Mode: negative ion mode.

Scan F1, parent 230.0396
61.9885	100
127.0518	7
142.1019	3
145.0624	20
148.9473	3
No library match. No formula scored well. Retention 593 s. Collision energy 77.

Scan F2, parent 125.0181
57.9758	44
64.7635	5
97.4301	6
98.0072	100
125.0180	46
Ion C5H5N2S-, likely [M-H]- of C5H6N2S; structure open. Estimated probability 0.99. Retention 522 s. Collision energy 77.
Candidates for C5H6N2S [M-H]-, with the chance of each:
  2-isothiocyanato-2-methylpropanenitrile, CC(C)(C#N)N=C=S, p=7%
  CCC(C#N)SC#N (in silico), p=4%
  something else, p=89%
Peaks:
  125.0180 = C5H5N2S- precursor
  98.0072 = C4H4NS- (loss of HCN)
  57.9758 = CNS- (loss of C4H5N)

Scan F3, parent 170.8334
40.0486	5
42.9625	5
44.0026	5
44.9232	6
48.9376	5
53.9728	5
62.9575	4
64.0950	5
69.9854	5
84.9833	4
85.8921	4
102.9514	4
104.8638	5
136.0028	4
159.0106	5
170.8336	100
Likely inorganic or metal-containing ion. Estimated probability 0.65. Retention 328 s. Collision energy 77.

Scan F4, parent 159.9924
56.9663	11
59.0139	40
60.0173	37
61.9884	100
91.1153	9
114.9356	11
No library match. No formula scored well. Losses from the precursor: C2H7N to 114.9356. Retention 489 s. Collision energy 77.

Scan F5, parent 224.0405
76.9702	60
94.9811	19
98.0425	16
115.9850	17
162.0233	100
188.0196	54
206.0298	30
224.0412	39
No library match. No formula scored well. Losses from the precursor: H2O to 206.0298, 2 H2O to 188.0196. Retention 460 s. Collision energy 77.

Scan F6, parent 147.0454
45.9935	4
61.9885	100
Tentative composition C9H7O2-. Some main peaks are unassigned, so the spectrum may be mixed. The spectrum may be mixed. Retention 299 s. Collision energy 77.

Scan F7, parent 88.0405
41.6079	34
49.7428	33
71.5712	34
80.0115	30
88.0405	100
Tentative composition C3H6NO2-. May be an in-source fragment. Some main peaks are unassigned, so the spectrum may be mixed. Retention 640 s. Collision energy 77.

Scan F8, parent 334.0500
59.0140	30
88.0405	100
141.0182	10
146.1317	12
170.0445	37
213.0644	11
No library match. No formula scored well. Retention 540 s. Collision energy 77.

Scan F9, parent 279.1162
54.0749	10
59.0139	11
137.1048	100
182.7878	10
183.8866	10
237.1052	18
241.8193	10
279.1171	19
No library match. No formula scored well. Losses from the precursor: C2H2O to 237.1052. Retention 316 s. Collision energy 77.

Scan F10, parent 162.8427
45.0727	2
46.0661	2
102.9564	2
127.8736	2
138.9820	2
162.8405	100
Likely inorganic or metal-containing ion. Estimated probability 0.65. The spectrum may be mixed. Retention 448 s. Collision energy 77.

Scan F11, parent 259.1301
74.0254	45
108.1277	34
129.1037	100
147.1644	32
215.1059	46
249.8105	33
Tentative composition C11H19N2O5-. This scan alone may not settle the call. Estimated probability 0.87. Retention 248 s. Collision energy 77.
Peaks:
  129.1037 = C6H13N2O-
  74.0254 = C2H4NO2-

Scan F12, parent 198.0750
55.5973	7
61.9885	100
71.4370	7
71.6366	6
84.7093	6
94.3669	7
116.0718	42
The ion is C7H13NNaO4-. Another ion of the same compound would help confirm this. Estimated probability 0.93. The spectrum may be mixed. Retention 412 s. Collision energy 77.
Peaks:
  116.0718 = C5H10NO2- (loss of C2H3NaO2)

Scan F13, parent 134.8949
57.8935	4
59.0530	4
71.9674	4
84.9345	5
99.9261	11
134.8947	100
Likely inorganic or metal-containing ion. Estimated probability 0.65. The spectrum may be mixed. Retention 524 s. Collision energy 77.

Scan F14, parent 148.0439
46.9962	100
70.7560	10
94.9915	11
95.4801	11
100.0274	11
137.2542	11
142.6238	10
The ion is C5H10NO2S-. Estimated probability 0.92. Retention 358 s. Collision energy 77.
Candidates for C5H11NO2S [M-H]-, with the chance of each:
  Methionine, CSCCC(N)C(=O)O, p=39%
  something else, p=61%
Peaks:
  46.9962 = CH3S-

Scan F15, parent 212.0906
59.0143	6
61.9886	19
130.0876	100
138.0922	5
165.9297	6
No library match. No formula scored well. Retention 314 s. Collision energy 77.

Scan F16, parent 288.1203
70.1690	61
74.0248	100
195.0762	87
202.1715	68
Tentative composition C11H18N3O6-. Retention 655 s. Collision energy 77.

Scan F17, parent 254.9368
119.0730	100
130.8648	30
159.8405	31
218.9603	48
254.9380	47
Likely inorganic or metal-containing ion. Estimated probability 0.65. The spectrum may be mixed. Retention 432 s. Collision energy 77.

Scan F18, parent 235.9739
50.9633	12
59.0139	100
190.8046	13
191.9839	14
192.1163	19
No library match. No formula scored well. Losses from the precursor: CO2 to 191.9839. Retention 287 s. Collision energy 77.

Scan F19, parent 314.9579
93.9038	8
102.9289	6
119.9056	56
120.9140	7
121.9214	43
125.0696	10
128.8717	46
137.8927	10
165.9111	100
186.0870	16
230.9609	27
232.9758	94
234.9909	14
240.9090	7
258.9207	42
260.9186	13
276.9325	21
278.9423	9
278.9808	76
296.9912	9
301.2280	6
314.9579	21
Likely inorganic or metal-containing ion. Estimated probability 0.80. Retention 450 s. Collision energy 77.

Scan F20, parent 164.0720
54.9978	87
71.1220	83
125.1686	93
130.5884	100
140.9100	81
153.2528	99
Tentative composition C9H10NO2-. Some main peaks are unassigned, so the spectrum may be mixed. Retention 361 s. Collision energy 77.

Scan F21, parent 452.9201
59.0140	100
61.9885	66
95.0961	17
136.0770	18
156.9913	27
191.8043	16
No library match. No formula scored well. Retention 487 s. Collision energy 77.

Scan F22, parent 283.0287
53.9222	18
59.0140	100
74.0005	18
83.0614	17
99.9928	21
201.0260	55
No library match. No formula scored well. Retention 572 s. Collision energy 77.

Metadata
Organism or sample type: Escherichia coli
Acquired on: Thermo Orbitrap Exploris 240
Sample: dose: 4x MIC; time: 0 h; strain: clinical isolate; material: bacterial cell pellet
Dataset: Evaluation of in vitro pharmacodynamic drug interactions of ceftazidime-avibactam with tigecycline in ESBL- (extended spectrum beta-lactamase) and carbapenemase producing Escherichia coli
